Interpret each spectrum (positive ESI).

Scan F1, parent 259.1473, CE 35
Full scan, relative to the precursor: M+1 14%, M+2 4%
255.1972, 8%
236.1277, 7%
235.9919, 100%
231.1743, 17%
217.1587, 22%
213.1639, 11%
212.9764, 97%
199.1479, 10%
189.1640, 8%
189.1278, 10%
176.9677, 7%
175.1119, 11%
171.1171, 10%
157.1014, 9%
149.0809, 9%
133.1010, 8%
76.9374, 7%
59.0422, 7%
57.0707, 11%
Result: By mass alone: 171.1171 C13H15+, 157.1014 C12H13+, 133.1010 C10H13+. Retention 501 s.

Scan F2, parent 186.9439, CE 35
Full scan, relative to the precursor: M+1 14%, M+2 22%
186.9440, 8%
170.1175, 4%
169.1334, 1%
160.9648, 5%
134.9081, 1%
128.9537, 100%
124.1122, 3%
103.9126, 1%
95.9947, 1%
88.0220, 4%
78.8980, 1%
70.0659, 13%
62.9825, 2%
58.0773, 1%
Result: Likely inorganic or metal-containing ion. Retention 503 s.

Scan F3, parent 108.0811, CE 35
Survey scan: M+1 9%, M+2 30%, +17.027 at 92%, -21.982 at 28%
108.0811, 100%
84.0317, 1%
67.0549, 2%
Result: The ion is C7H10N+. A better scan would help confirm this. Retention 503 s.
Peak formulas, by exact mass: 108.0811: precursor; 67.0549: C5H7+ (loss of C2H3N)

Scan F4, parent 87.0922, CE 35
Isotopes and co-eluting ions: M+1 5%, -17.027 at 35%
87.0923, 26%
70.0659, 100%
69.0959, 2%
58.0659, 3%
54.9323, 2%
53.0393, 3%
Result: C4H11N2+; most likely C4H10N2 as [M+H]+. No structure assigned. Retention 498 s.
Peak formulas, by exact mass: 87.0923: precursor; 70.0659: C4H8N+ (loss of NH3)

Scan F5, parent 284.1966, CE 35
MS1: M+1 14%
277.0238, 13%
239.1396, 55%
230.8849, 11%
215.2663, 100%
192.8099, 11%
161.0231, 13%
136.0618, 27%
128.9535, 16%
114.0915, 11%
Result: Ion formula probably C14H26N3O3+. A better scan would help confirm this. Retention 501 s.

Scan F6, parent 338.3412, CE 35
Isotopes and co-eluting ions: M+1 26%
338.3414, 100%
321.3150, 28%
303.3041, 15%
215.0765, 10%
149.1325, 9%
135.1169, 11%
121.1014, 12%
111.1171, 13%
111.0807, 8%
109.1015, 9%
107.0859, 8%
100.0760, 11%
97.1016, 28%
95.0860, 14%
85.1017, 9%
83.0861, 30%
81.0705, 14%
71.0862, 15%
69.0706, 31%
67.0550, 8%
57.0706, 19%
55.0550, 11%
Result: C22H44NO+; most likely C22H43NO as [M+H]+. No structure assigned. Class: Fatty Acyls. Retention 497 s.
Peak formulas, by exact mass: 338.3414: precursor; 149.1325: C11H17+; 135.1169: C10H15+; 121.1014: C9H13+; 111.1171: C8H15+; 111.0807: C7H11O+; 109.1015: C8H13+; 107.0859: C8H11+; 100.0760: C5H10NO+; 97.1016: C7H13+; 95.0860: C7H11+; 85.1017: C6H13+; 83.0861: C6H11+; 81.0705: C6H9+; 71.0862: C5H11+; 69.0706: C5H9+; 67.0550: C5H7+; 57.0706: C4H9+; 55.0550: C4H7+

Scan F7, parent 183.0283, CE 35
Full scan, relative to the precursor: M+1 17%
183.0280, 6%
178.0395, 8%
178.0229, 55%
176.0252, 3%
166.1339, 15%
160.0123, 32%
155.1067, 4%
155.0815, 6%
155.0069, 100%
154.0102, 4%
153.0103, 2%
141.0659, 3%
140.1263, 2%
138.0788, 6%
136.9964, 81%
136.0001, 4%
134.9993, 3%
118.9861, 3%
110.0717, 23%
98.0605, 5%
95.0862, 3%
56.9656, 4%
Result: Not annotated. Retention 502 s.

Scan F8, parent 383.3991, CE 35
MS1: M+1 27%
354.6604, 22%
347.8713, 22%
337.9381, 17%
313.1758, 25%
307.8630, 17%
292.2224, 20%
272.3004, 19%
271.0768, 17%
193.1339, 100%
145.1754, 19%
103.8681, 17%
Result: Formula candidates: C24H51N2O+ 0.11. Retention 496 s.

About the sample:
Acquired on: Q Exactive
Preparation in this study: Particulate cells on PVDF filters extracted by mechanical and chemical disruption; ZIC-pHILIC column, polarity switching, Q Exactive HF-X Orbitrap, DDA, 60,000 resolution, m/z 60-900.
Run details: dose: 90 nM; time: 0 hours; latitude and longitude as deposited: 48.15 N, 123.01 W; method: HILIC positive mode DDA; material: marine particulate matter on filter; setting: Puget Sound seawater, 8 m depth, summer; treatment: 13C7,15N-labelled homarine
Title: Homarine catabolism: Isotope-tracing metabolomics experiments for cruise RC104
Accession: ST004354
